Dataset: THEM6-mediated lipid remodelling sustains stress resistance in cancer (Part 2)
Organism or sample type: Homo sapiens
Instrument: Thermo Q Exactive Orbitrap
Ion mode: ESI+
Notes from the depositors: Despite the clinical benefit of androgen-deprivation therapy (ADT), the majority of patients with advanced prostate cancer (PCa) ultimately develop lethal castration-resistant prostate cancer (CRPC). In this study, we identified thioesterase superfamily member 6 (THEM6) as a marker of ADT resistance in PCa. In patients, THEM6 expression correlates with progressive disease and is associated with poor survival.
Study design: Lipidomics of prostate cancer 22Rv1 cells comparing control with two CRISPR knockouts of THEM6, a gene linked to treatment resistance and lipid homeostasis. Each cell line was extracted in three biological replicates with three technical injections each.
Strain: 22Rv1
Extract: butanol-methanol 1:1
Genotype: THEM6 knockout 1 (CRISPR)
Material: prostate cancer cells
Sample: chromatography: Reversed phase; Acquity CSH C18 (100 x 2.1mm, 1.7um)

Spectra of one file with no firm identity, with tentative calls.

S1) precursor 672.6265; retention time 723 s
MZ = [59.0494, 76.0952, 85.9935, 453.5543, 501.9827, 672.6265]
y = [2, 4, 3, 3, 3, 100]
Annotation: Ion formula C42H83NNaO3+; adduct and structure open. Another ion of the same compound would help confirm this.

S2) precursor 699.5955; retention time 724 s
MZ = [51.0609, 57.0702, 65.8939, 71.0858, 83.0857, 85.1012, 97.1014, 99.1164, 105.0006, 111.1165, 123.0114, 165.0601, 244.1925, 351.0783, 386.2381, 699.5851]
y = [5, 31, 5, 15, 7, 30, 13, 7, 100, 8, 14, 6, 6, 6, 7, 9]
assignment = ["", "C4H9+", "", "C5H11+", "C6H11+", "C6H13+", "C7H13+", "C7H15+", "C3H5O2S+", "C8H15+", "C3H7O3S+", "", "", "", "", ""]
Annotation: C42H83O5S+; most likely C42H82O5S as [M+H]+. No structure assigned. Likely class: Carboxylic acids and derivatives. Estimated probability 0.86.
Chance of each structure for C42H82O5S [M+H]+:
  0.30 octadecyl 3-(3-octadecoxy-3-oxopropyl)sulfinylpropanoate, CCCCCCCCCCCCCCCCCCOC(=O)CCS(=O)CCC(=O)OCCCCCCCCCCCCCCCCCC
  0.03 CC(C)CCCCCCCCCCCCCCCOC(=O)CC[S+]([O-])CCC(=O)OCCCCCCCCCCCCCCCC(C)C (in silico)
  0.67 other

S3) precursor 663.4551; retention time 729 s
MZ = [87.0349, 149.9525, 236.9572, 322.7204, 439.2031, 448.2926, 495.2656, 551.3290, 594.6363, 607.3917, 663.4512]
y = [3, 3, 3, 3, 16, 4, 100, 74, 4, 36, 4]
assignment = ["", "", "", "", "C26H32O4P+", "", "C30H40O4P+", "C34H48O4P+", "", "C38H56O4P+", "C42H64O4P+ (precursor)"]
Annotation: [M+H]+ of C42H63O4P, probably Tris(2,4-di-tert-butylphenyl)phosphate, CC(C)(C)c1ccc(OP(=O)(Oc2ccc(C(C)(C)C)cc2C(C)(C)C)Oc2ccc(C(C)(C)C)cc2C(C)(C)C)c(C(C)(C)C)c1. Likely class: Organic phosphoric acids and derivatives. Estimated probability 0.80.
Chance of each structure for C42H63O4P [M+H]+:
  0.80 Tris(2,4-di-tert-butylphenyl)phosphate, CC(C)(C)c1ccc(OP(=O)(Oc2ccc(C(C)(C)C)cc2C(C)(C)C)Oc2ccc(C(C)(C)C)cc2C(C)(C)C)c(C(C)(C)C)c1
  0.04 tris(3,5-ditert-butylphenyl) phosphate, CC(C)(C)c1cc(OP(=O)(Oc2cc(C(C)(C)C)cc(C(C)(C)C)c2)Oc2cc(C(C)(C)C)cc(C(C)(C)C)c2)cc(C(C)(C)C)c1
  0.16 other

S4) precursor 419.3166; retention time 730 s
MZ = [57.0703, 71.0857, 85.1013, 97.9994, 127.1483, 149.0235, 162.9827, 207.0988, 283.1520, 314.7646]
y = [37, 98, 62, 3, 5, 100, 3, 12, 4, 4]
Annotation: Candidate ion formulas, none certain: C26H43O4+ 0.89. If right, neutral C26H42O4, [M+H]+. Under C26H43O4+: assigned ions: 149.0235 C8H5O3+, 127.1483 C9H19+, 85.1013 C6H13+, 71.0857 C5H11+, 57.0703 C4H9+. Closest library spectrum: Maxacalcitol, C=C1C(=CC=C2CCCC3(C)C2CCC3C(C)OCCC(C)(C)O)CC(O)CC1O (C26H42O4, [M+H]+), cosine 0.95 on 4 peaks; too weak to name it.

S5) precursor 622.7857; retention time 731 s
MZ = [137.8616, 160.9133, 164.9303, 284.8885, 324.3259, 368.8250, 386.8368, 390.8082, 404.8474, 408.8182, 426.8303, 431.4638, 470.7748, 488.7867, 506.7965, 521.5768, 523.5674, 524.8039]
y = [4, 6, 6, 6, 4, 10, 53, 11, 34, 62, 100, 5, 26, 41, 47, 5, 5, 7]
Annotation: Reads as inorganic or metal-containing ion. Estimated probability 0.80.

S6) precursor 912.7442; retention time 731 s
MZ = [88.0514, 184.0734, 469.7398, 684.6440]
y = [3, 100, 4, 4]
assignment = ["", "C5H15NO4P+", "", ""]
Annotation: Probably PS O-47:1, C53H104NO9P, as [M+H-H2O]+. Estimated probability 0.78.

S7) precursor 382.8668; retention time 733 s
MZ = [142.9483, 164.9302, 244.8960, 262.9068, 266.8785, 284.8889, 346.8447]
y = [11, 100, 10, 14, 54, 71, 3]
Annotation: Reads as inorganic or metal-containing ion. Estimated probability 0.80.

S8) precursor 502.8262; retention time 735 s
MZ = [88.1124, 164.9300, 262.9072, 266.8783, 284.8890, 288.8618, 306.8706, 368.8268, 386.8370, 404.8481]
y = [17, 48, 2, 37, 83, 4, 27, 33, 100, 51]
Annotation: Reads as inorganic or metal-containing ion. Estimated probability 0.80.

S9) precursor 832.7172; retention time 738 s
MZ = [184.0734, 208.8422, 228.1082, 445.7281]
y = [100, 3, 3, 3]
assignment = ["C5H15NO4P+", "", "", ""]
Annotation: Ion formula probably C48H99NO7P+. Likely class: Glycerophospholipids. Estimated probability 0.86.

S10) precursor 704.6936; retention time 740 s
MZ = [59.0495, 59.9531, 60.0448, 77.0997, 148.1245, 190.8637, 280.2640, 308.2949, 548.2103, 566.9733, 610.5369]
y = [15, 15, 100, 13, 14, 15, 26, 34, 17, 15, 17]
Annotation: Candidate ion formulas, none certain: C46H90NO3+ 0.72. Under C46H90NO3+: fragments: 308.2949 C20H38NO+, 280.2640 C18H34NO+, 60.0448 C2H6NO+, 59.0495 C3H7O+.

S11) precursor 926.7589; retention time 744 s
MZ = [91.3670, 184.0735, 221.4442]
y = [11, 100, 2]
assignment = ["", "C5H15NO4P+", ""]
Annotation: Probably PC 46:2, C54H104NO8P, as [M+H]+. This scan alone may not settle the call. Estimated probability 0.89.

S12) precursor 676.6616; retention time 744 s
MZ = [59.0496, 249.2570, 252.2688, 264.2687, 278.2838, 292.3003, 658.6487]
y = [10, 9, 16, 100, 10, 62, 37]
assignment = ["C3H7O+", "C18H33+", "C17H34N+", "C18H34N+", "C19H36N+", "C20H38N+", "C44H84NO2+"]
Annotation: A weak lead: Cer 44:2;O2, C44H85NO3, [M+H]+. Estimated probability 0.68.

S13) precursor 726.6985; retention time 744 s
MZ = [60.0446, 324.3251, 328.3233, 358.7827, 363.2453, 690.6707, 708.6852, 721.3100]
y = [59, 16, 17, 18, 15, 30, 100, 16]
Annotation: Candidate ion formulas, none certain: C45H92NO5+ 0.96. If right, neutral C45H91NO5, [M+H]+. Under C45H92NO5+: main product ions: 708.6852 C45H90NO4+, 324.3251 C21H42NO+, 60.0446 C2H6NO+.

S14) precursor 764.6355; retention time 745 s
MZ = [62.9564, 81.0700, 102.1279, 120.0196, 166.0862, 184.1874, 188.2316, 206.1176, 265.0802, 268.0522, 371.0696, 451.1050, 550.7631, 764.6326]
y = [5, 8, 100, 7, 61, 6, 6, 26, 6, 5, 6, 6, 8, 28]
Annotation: Small ions: 102.1279 C6H16N+, 81.0700 C6H9+.

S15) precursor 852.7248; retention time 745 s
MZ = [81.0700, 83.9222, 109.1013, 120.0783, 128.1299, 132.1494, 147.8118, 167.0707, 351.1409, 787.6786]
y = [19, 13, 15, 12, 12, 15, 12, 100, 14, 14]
assignment = ["C6H9+", "", "C8H13+", "", "", "", "", "C9H11O3+", "", "C57H87O+"]
Annotation: Ion formula probably C58H94NO3+. Estimated probability 0.59.
Chance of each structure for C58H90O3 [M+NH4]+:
  0.09 2-decaprenyl-6-methoxy-3-methylhydroquinone, COc1cc(O)c(C)c(CC=C(C)CCC=C(C)CCC=C(C)CCC=C(C)CCC=C(C)CCC=C(C)CCC=C(C)CCC=C(C)CCC=C(C)CCC=C(C)C)c1O
  0.03 COc1c(C)c(O)cc(CC=C(C)CCC=C(C)CCC=C(C)CCC=C(C)CCC=C(C)CCC=C(C)CCC=C(C)CCC=C(C)CCC=C(C)CCC=C(C)C)c1O
  0.88 other

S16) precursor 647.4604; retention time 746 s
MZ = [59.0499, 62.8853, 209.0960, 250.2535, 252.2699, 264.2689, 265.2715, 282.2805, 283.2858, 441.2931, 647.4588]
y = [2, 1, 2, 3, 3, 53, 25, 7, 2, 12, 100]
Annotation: Ion formula probably C42H64O3P+. The call may need more than this one scan.

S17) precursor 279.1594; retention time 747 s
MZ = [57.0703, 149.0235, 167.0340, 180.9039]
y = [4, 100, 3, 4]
assignment = ["", "C8H5O3+", "", ""]
Annotation: Tentatively MEHP, CCCCC(CC)COC(=O)c1ccccc1C(=O)O (C16H22O4, [M+H]+). Likely class: Benzene and substituted derivatives. Estimated probability 0.66.
Chance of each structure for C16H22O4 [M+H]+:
  0.66 MEHP, CCCCC(CC)COC(=O)c1ccccc1C(=O)O
  0.04 Octyl hydrogen phthalate, CCCCCCCCOC(=O)c1ccccc1C(=O)O
  0.30 other

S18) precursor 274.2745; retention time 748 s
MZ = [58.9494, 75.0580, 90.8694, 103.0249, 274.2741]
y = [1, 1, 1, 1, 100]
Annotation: Ion formula C16H36NO2+; adduct and structure open.

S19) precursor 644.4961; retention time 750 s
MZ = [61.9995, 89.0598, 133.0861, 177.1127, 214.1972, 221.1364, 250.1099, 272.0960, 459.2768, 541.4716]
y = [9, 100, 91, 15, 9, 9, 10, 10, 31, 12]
assignment = ["", "C4H9O2+", "C6H13O3+", "C8H17O4+", "", "", "", "", "", ""]
Annotation: C32H70NO11+; most likely C32H66O11 as [M+NH4]+. No structure assigned. Likely class: Organooxygen compounds. Estimated probability 0.88.
Chance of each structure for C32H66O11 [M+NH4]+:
  0.37 CCCCCCCCCCCCOCCOCCOCCOCCOCCOCCOCCOCCOCCOCCO
  0.06 CC(C)CC(C)CC(CC(C)C)OCCOCCOCCOCCOCCOCCOCCOCCOCCOCCO
  0.04 CCCCCCCCCCC(C)OCCOCCOCCOCCOCCOCCOCCOCCOCCOCCO (in silico)
  0.53 other
